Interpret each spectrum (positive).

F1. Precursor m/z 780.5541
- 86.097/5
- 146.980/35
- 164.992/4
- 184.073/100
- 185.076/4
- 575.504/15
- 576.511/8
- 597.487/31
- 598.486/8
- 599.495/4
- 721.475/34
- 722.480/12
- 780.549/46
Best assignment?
Best ion formula, uncertain: C42H80NNaO8P+. Likely class: Glycerophospholipids. Elutes at 502 s.
Peak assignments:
- 164.992 C2H7NaO5P+
- 575.504 C37H67O4+
- 721.475 C39H71NaO8P+ loss of C3H9N
- 780.549 C42H80NNaO8P+ precursor

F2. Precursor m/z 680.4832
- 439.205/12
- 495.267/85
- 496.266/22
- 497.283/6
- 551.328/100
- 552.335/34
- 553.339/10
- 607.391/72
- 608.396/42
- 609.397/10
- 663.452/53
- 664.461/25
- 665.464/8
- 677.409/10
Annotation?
[M+NH4]+ of C42H63O4P, probably Tris(2,4-di-tert-butylphenyl)phosphate, CC(C)(C)c1ccc(OP(=O)(Oc2ccc(C(C)(C)C)cc2C(C)(C)C)Oc2ccc(C(C)(C)C)cc2C(C)(C)C)c(C(C)(C)C)c1. Likely class: Organic phosphoric acids and derivatives. Elutes at 709 s.
Chance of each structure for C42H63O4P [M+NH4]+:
- Tris(2,4-di-tert-butylphenyl)phosphate, CC(C)(C)c1ccc(OP(=O)(Oc2ccc(C(C)(C)C)cc2C(C)(C)C)Oc2ccc(C(C)(C)C)cc2C(C)(C)C)c(C(C)(C)C)c1, p=0.80
- not listed, p=0.20
Peak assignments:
- 495.267 C30H40O4P+
- 551.328 C34H48O4P+
- 552.335 C34H49O4P+•
- 607.391 C38H56O4P+ loss of C4H11N
- 608.396 C38H57O4P+•
- 663.452 C42H64O4P+ loss of NH3
- 664.461 C42H65O4P+•

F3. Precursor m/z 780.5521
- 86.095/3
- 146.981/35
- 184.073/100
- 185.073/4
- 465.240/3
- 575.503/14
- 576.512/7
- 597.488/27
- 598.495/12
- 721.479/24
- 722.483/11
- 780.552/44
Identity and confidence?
Best ion formula, uncertain: C42H80NNaO8P+. Likely class: Glycerophospholipids. Elutes at 500 s.
Peak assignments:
- 146.981 C2H5NaO4P+
- 597.488 C39H65O4+
- 721.479 C39H71NaO8P+ loss of C3H9N
- 780.552 C42H80NNaO8P+ precursor

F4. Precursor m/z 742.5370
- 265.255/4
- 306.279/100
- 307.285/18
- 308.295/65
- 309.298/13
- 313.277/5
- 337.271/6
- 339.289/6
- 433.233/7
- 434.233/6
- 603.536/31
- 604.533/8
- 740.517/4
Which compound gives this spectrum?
Best ion formula, uncertain: C41H77NO8P+. Likely class: Glycerophospholipids. Elutes at 500 s.
Chance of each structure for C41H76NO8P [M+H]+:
- LNAPE 18:1/N-18:2, CCCCCC=CCC=CCCCCCCCC(=O)NCCOP(=O)(O)OCC(O)COC(=O)CCCCCCCC=CCCCCCCCC, p=0.30
- not listed, p=0.70
Peak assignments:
- 306.279 C20H36NO+
- 308.295 C20H38NO+
- 339.289 C21H39O3+
- 433.233 C21H38O7P+
- 603.536 C39H71O4+

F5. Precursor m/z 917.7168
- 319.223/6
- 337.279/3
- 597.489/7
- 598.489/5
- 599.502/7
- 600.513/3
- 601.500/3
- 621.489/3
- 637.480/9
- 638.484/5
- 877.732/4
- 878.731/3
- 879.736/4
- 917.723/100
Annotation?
Best ion formula, uncertain: C57H98NaO7+. Elutes at 596 s.
Peak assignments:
- 319.223 C18H32NaO3+
- 597.489 C39H65O4+
- 621.489 C41H65O4+
- 638.484 C39H67NaO5+•
- 917.723 C57H98NaO7+ precursor

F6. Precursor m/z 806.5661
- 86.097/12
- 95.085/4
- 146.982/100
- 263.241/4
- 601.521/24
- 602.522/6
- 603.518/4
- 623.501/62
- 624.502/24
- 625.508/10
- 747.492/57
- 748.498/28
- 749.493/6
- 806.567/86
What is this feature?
Best ion formula, uncertain: C44H82NNaO8P+. Likely class: Glycerophospholipids. Elutes at 530 s.
Peak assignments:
- 86.097 C5H12N+
- 146.982 C2H5NaO4P+
- 747.492 C41H73NaO8P+ loss of C3H9N
- 806.567 C44H82NNaO8P+ precursor

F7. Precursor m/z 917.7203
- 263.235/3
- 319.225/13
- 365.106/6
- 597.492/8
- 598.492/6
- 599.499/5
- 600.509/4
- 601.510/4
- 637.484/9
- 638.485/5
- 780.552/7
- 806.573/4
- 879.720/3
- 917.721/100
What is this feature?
Best ion formula, uncertain: C57H98NaO7+. Elutes at 577 s.
Peak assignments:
- 263.235 C18H31O+
- 319.225 C18H32NaO3+
- 599.499 C37H68NaO4+
- 637.484 C41H65O5+
- 638.485 C39H67NaO5+•
- 917.721 C57H98NaO7+ precursor

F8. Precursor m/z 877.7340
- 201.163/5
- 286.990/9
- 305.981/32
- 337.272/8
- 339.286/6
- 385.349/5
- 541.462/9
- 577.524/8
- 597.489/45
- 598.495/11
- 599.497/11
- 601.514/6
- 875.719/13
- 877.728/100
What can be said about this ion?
Unknown. Elutes at 591 s.

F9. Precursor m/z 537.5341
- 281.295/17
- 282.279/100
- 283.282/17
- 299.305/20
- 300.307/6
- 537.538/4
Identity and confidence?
[M+H]+ of C34H68N2O2; a weak lead is N-[2-(hexadecanoylamino)ethyl]hexadecanamide, CCCCCCCCCCCCCCCC(=O)NCCNC(=O)CCCCCCCCCCCCCCC or something close to it. Likely class: Fatty Acyls. Elutes at 716 s.
Chance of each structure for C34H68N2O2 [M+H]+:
- N-[2-(hexadecanoylamino)ethyl]hexadecanamide, CCCCCCCCCCCCCCCC(=O)NCCNC(=O)CCCCCCCCCCCCCCC, p=0.68
- not listed, p=0.32
Peak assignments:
- 281.295 C18H37N2+
- 282.279 C18H36NO+
- 299.305 C18H39N2O+
- 537.538 C34H69N2O2+ precursor

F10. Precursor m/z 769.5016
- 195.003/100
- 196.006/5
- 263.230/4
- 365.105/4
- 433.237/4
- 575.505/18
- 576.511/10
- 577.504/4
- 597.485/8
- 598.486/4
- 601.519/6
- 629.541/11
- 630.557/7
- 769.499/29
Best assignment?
Likely formula C40H75O10P ([M+Na]+, ion C40H75NaO10P+). Likely class: Glycerophospholipids. Elutes at 599 s.
Peak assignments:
- 195.003 C3H9NaO6P+
- 575.505 C37H67O4+
- 577.504 C33H69O7+
- 601.519 C39H69O4+
- 769.499 C40H75NaO10P+ precursor

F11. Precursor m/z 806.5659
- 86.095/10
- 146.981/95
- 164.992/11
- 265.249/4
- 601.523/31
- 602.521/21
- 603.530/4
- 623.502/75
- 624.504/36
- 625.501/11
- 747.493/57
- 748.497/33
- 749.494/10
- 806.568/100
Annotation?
Best ion formula, uncertain: C44H82NNaO8P+. Likely class: Glycerophospholipids. Elutes at 562 s.
Peak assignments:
- 146.981 C2H5NaO4P+
- 164.992 C2H7NaO5P+
- 265.249 C16H34NaO+
- 601.523 C42H67NO+•
- 747.493 C41H73NaO8P+ loss of C3H9N
- 749.494 C40H73NNaO8P+•
- 806.568 C44H82NNaO8P+ precursor

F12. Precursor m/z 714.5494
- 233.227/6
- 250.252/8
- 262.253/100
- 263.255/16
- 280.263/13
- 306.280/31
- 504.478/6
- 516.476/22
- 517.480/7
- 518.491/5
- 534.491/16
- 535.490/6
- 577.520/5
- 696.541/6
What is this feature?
A weak lead: HexCer 34:2;O3, C40H75NO9, [M+H]+. Elutes at 598 s.
Peak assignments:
- 250.252 C17H32N+
- 262.253 C18H32N+
- 280.263 C18H34NO+
- 306.280 C20H36NO+
- 504.478 C33H62NO2+
- 516.476 C34H62NO2+
- 518.491 C34H64NO2+
- 577.520 C37H69O4+
- 696.541 C40H74NO8+ loss of H2O

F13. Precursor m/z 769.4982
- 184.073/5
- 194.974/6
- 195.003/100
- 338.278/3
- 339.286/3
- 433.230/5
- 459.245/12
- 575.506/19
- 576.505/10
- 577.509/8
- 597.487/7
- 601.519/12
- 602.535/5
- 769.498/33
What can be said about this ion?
Likely formula C40H75O10P ([M+Na]+, ion C40H75NaO10P+). Likely class: Glycerophospholipids. Elutes at 633 s.
Peak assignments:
- 195.003 C3H9NaO6P+
- 601.519 C39H69O4+
- 769.498 C40H75NaO10P+ precursor

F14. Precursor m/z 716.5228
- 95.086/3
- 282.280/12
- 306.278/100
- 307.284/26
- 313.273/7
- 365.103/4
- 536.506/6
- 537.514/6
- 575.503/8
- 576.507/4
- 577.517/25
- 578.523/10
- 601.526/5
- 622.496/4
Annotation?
Likely formula C39H74NO8P ([M+H]+, ion C39H75NO8P+). Likely class: Glycerophospholipids. Elutes at 607 s.
Chance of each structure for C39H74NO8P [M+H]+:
- LNAPE 16:0/N-18:2, CCCCCC=CCC=CCCCCCCCC(=O)NCCOP(=O)(O)OCC(O)COC(=O)CCCCCCCCCCCCCCC, p=0.30
- CCCCCC=CCC=CCCCCCCCC(=O)NCCOP(=O)(O)OCC(COCCCCCCCCCCCCCC)OC(C)=O, p=0.08
- CCCCCC=CCC=CCCCCCCCC(=O)NCCOP(=O)(O)OCC(COCCCCCCCCCCC(C)C)OC(=O)CC, p=0.04
- not listed, p=0.58
Peak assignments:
- 282.280 C18H36NO+
- 306.278 C20H36NO+
- 313.273 C19H37O3+
- 575.503 C37H67O4+
- 577.517 C37H69O4+

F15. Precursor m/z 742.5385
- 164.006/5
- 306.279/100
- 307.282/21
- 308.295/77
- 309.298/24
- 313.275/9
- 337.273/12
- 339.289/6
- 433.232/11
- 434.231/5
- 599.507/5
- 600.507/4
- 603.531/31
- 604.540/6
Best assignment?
Best ion formula, uncertain: C41H77NO8P+. Likely class: Glycerophospholipids. Elutes at 484 s.
Chance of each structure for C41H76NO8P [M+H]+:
- LNAPE 18:1/N-18:2, CCCCCC=CCC=CCCCCCCCC(=O)NCCOP(=O)(O)OCC(O)COC(=O)CCCCCCCC=CCCCCCCCC, p=0.30
- not listed, p=0.70
Peak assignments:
- 306.279 C20H36NO+
- 308.295 C20H38NO+
- 337.273 C21H37O3+
- 339.289 C21H39O3+
- 434.231 C20H37NO7P+
- 603.531 C39H71O4+

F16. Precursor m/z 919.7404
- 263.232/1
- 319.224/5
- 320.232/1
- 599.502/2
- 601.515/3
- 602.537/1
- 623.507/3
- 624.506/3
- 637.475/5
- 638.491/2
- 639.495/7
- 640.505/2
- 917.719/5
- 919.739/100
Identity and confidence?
Likely formula C57H100O7 ([M+Na]+, ion C57H100NaO7+). Likely class: Glycerolipids. Elutes at 779 s.
Peak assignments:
- 319.224 C18H32NaO3+
- 601.515 C37H70NaO4+
- 602.537 C41H71NaO+•
- 624.506 C39H69NaO4+•
- 638.491 C41H66O5+•
- 919.739 C57H100NaO7+ precursor

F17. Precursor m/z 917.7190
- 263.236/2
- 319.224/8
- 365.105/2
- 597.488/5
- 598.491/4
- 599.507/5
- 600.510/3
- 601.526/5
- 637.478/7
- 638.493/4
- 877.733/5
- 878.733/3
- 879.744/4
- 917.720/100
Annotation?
Best ion formula, uncertain: C57H98NaO7+. Elutes at 603 s.
Peak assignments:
- 263.236 C18H31O+
- 319.224 C18H32NaO3+
- 597.488 C39H65O4+
- 598.491 C37H67NaO4+•
- 637.478 C39H66NaO5+
- 917.720 C57H98NaO7+ precursor

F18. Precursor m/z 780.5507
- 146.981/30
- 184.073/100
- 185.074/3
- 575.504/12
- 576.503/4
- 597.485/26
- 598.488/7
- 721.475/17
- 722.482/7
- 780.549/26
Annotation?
Best ion formula, uncertain: C42H80NNaO8P+. Likely class: Glycerophospholipids. Elutes at 505 s.
Peak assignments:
- 146.981 C2H5NaO4P+
- 575.504 C37H67O4+
- 721.475 C39H71NaO8P+ loss of C3H9N
- 780.549 C42H80NNaO8P+ precursor

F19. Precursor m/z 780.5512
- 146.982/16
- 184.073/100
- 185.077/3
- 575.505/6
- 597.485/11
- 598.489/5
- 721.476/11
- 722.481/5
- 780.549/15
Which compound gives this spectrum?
Best ion formula, uncertain: C42H80NNaO8P+. Likely class: Glycerophospholipids. Elutes at 511 s.
Peak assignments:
- 146.982 C2H5NaO4P+
- 721.476 C39H71NaO8P+ loss of C3H9N
- 780.549 C42H80NNaO8P+ precursor

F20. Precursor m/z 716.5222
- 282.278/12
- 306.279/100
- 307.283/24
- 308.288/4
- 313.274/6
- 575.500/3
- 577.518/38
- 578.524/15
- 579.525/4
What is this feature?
Likely formula C39H74NO8P ([M+H]+, ion C39H75NO8P+). Likely class: Glycerophospholipids. Elutes at 560 s.
Chance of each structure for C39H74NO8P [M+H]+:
- LNAPE 16:0/N-18:2, CCCCCC=CCC=CCCCCCCCC(=O)NCCOP(=O)(O)OCC(O)COC(=O)CCCCCCCCCCCCCCC, p=0.30
- CCCCCC=CCC=CCCCCCCCC(=O)NCCOP(=O)(O)OCC(COCCCCCCCCCCCCCC)OC(C)=O, p=0.08
- CCCCCC=CCC=CCCCCCCCC(=O)NCCOP(=O)(O)OCC(COCCCCCCCCCCC(C)C)OC(=O)CC, p=0.04
- not listed, p=0.58
Peak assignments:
- 282.278 C18H36NO+
- 306.279 C20H36NO+
- 313.274 C19H37O3+
- 577.518 C37H69O4+

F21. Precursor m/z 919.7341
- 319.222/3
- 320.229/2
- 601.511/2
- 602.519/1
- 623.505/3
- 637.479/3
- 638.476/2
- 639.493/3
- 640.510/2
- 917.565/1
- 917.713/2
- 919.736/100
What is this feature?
Best ion formula, uncertain: C57H100NaO7+. This scan alone may not settle the call. Elutes at 769 s.

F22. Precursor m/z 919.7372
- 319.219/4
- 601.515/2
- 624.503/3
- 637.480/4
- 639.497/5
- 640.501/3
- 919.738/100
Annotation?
Best ion formula, uncertain: C57H100NaO7+. Elutes at 768 s.
Peak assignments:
- 601.515 C37H70NaO4+
- 640.501 C39H69NaO5+•
- 919.738 C57H100NaO7+ precursor

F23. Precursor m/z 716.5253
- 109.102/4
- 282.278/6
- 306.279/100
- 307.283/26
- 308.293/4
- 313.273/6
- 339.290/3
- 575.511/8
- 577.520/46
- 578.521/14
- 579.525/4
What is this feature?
Likely formula C39H74NO8P ([M+H]+, ion C39H75NO8P+). Likely class: Glycerophospholipids. Elutes at 568 s.
Chance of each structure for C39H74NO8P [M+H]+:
- LNAPE 16:0/N-18:2, CCCCCC=CCC=CCCCCCCCC(=O)NCCOP(=O)(O)OCC(O)COC(=O)CCCCCCCCCCCCCCC, p=0.30
- CCCCCC=CCC=CCCCCCCCC(=O)NCCOP(=O)(O)OCC(COCCCCCCCCCCCCCC)OC(C)=O, p=0.08
- CCCCCC=CCC=CCCCCCCCC(=O)NCCOP(=O)(O)OCC(COCCCCCCCCCCC(C)C)OC(=O)CC, p=0.04
- not listed, p=0.58
Peak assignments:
- 109.102 C8H13+
- 282.278 C18H36NO+
- 306.279 C20H36NO+
- 308.293 C20H38NO+
- 313.273 C19H37O3+
- 577.520 C37H69O4+

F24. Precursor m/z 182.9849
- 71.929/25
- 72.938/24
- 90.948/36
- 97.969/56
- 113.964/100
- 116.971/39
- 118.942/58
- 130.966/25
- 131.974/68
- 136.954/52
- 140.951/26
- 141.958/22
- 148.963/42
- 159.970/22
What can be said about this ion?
Reads as inorganic or metal-containing ion. Elutes at 802 s.

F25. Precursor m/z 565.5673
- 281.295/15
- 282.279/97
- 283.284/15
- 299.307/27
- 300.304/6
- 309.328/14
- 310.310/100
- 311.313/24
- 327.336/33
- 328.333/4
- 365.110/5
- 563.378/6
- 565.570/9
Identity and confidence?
Likely N-[2-(hexadecanoylamino)ethyl]octadecanamide, CCCCCCCCCCCCCCCCCC(=O)NCCNC(=O)CCCCCCCCCCCCCCC or a close isomer (C36H72N2O2, [M+H]+). Likely class: Fatty Acyls. Elutes at 786 s.
Chance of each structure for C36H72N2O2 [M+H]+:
- N-[2-(hexadecanoylamino)ethyl]octadecanamide, CCCCCCCCCCCCCCCCCC(=O)NCCNC(=O)CCCCCCCCCCCCCCC, p=0.73
- not listed, p=0.27
Peak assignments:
- 281.295 C18H37N2+
- 282.279 C18H36NO+
- 299.307 C18H39N2O+
- 310.310 C20H40NO+
- 327.336 C20H43N2O+
- 565.570 C36H73N2O2+ precursor

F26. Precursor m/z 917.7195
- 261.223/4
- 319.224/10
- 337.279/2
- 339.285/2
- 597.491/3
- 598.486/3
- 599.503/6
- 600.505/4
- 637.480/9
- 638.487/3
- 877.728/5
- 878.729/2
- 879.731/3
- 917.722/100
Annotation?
Best ion formula, uncertain: C57H98NaO7+. Elutes at 616 s.
Peak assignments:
- 319.224 C18H32NaO3+
- 339.285 C19H40NaO3+
- 638.487 C39H67NaO5+•
- 917.722 C57H98NaO7+ precursor

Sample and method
Source given for the study: food metagenome
MS platform: maXis
Study design: Grain, plant, animal-feed and complex food samples from the Global FoodOmics project were profiled by untargeted LC-MS/MS. The design is a survey of many different foods with no intervention.
Extract: ethanol
Food description: beet
Method: C18 RP-UHPLC, positive mode LC-MS/MS, Bruker maXis Impact
Material: Beets_cooked_NS_as_to_form_NS_as_to_fat_added_in_cooking
Study: GFOP - Food - Plate22 grain complex
Keywords: Global FoodOmics, GFOP, grain, complex, metabolome, microbiome
